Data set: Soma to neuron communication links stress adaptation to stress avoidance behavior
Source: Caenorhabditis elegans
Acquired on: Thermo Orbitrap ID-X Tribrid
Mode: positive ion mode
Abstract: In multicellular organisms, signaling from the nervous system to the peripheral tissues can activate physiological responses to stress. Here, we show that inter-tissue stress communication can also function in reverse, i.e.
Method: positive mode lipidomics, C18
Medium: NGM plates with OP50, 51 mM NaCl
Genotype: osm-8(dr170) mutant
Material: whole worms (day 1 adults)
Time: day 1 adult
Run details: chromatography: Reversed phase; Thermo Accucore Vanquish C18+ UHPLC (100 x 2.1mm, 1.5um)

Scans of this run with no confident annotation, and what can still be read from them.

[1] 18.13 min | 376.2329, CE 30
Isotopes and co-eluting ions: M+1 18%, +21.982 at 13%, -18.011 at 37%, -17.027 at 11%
strong (>30%): 59.0604 88.1121 [C5H14N+] 99.0440 [C5H7O2+]
medium (5-30%): 55.9737 60.0808 [C3H10N+] 216.0701 226.0206
ID: Best ion formula, uncertain: C18H34NO7+. This ion alone may not settle the call. Estimated probability 0.64.

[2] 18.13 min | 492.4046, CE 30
strong (>30%): 102.1274 [C6H16N+]
medium (5-30%): 59.0604 60.9979 88.1121 [C5H14N+] 219.9067 339.2908
ID: Best ion formula, uncertain: C30H54NO4+. Estimated probability 0.65. The spectrum may be mixed.

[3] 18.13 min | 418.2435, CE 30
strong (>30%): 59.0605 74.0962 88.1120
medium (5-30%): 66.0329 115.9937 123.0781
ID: Fragments with one fitting formula: 88.1120 C5H14N+, 74.0962 C4H12N+, 59.0605 C2H7N2+. Formula: undetermined. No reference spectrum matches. The spectrum may be mixed.

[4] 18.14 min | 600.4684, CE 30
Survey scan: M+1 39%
strong (>30%): 89.0598 [C4H9O2+] 133.0857 [C6H13O3+]
medium (5-30%): 128.1275 190.9530 388.7646 526.1664
ID: [M+NH4]+ of C30H62O10; a weak lead is Polidocanol, CCCCCCCCCCCCOCCOCCOCCOCCOCCOCCOCCOCCOCCO or something close to it. Estimated probability 0.56.
Possible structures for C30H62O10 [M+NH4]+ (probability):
Polidocanol, CCCCCCCCCCCCOCCOCCOCCOCCOCCOCCOCCOCCOCCO (0.56)
CCCCCCOCCOCCOCCOCCOCCOCCOCCOCCOCCOCCCCCC (0.12)
CCCCCCCOCCOCCOCCOCCOCCOCCOCCOCCOCCOCCCCC (0.10)
none of these (0.22)

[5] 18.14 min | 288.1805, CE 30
strong (>30%): 88.0753 [C4H10NO+] 106.0862 [C4H12NO2+]
medium (5-30%): 64.9150 111.9967 227.2012
ID: Best ion formula, uncertain: C14H26NO5+. This scan alone may not settle the call. Estimated probability 0.89. The spectrum may be mixed.

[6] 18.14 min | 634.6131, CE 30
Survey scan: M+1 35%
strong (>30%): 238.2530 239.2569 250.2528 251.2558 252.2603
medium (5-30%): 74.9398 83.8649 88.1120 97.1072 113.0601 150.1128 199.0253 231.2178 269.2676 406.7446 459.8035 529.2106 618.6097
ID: C41H80NO3+; most likely C41H79NO3 as [M+H]+. No structure assigned. Much of the strong signal is not assigned to this ion.

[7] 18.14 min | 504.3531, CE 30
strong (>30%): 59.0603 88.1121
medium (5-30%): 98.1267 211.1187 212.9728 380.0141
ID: Fragments with one fitting formula: 88.1121 C5H14N+, 59.0603 C2H7N2+. Formula: undetermined. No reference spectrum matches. The spectrum may be mixed.

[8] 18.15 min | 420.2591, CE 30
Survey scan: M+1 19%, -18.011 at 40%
strong (>30%): 59.0605 88.1124 [C5H14N+] 135.0077 137.0957 [C9H13O+] 177.9846
ID: The ion is C20H38NO8+. This scan alone may not settle the call. Estimated probability 0.93.

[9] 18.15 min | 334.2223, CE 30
strong (>30%): 75.9284 95.0484 [C6H7O+] 97.0648 [C6H9O+] 99.0434 [C5H7O2+] 113.0598 [C6H9O2+] 119.9425 240.2538
ID: Best ion formula, uncertain: C16H32NO6+. Estimated probability 0.77. The spectrum may be mixed.
Possible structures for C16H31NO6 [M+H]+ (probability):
CNC1C(C)OC(OC2C(C)OC(OC)CC2OC)CC1OC (0.08)
CCNC1C(C)OC(OC2C(C)OC(O)CC2OC)CC1OC (0.03)
none of these (0.89)

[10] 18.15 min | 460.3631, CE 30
strong (>30%): 88.1120 [C5H14N+] 102.1279 [C6H16N+]
medium (5-30%): 59.0603 60.8977 79.0637 140.0688 346.8445
ID: Best ion formula, uncertain: C25H50NO6+. Estimated probability 0.64. The spectrum may be mixed.

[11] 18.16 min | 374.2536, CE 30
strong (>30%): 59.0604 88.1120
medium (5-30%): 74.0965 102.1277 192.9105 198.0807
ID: Fragments with one fitting formula: 102.1277 C6H16N+, 88.1120 C5H14N+, 74.0965 C4H12N+, 59.0604 C2H7N2+. Formula: undetermined. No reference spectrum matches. The spectrum may be mixed.

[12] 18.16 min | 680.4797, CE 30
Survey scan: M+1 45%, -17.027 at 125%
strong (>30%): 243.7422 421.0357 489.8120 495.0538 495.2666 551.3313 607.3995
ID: Best ion formula, uncertain: C42H67NO4P+. Much of the strong signal is not assigned to this ion.

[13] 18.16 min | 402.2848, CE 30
strong (>30%): 88.1118 [C5H14N+] 102.1273 [C6H16N+]
medium (5-30%): 59.0603 105.8998 204.8875 318.2021 356.7002
ID: Best ion formula, uncertain: C21H40NO6+. This scan alone may not settle the call. Estimated probability 0.88. The spectrum may be mixed.

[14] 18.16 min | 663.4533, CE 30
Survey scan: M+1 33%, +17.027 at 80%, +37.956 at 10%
strong (>30%): 495.2658 [C30H40O4P+] 551.3274 [C34H48O4P+]
medium (5-30%): 250.2529 439.2037 [C26H32O4P+] 496.2687 552.3309 607.3914 [C38H56O4P+]
weak (<5%): 95.0849 [C7H11+] 109.1007 142.8849 176.8900 235.0940 537.6949 663.4615
ID: [M+H]+ of C42H63O4P, probably Tris(2,4-di-tert-butylphenyl)phosphate, CC(C)(C)c1ccc(OP(=O)(Oc2ccc(C(C)(C)C)cc2C(C)(C)C)Oc2ccc(C(C)(C)C)cc2C(C)(C)C)c(C(C)(C)C)c1. Class: Organic phosphoric acids and derivatives. Estimated probability 0.81.
Possible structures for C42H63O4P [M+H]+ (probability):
Tris(2,4-di-tert-butylphenyl)phosphate, CC(C)(C)c1ccc(OP(=O)(Oc2ccc(C(C)(C)C)cc2C(C)(C)C)Oc2ccc(C(C)(C)C)cc2C(C)(C)C)c(C(C)(C)C)c1 (0.81)
none of these (0.19)

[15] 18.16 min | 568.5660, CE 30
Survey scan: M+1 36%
strong (>30%): 89.0594 133.0861 177.1126 284.2938 [C18H38NO+] 285.2992
medium (5-30%): 77.0024 93.0927 311.2935 [C20H39O2+] 538.7670
ID: Best ion formula, uncertain: C36H74NO3+. Estimated probability 0.89.

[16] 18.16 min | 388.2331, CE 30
strong (>30%): 88.1118 [C5H14N+]
medium (5-30%): 65.0196 104.0293 202.8031
ID: Best ion formula, uncertain: C19H34NO7+. This ion alone may not settle the call. Estimated probability 0.52. The spectrum may be mixed.
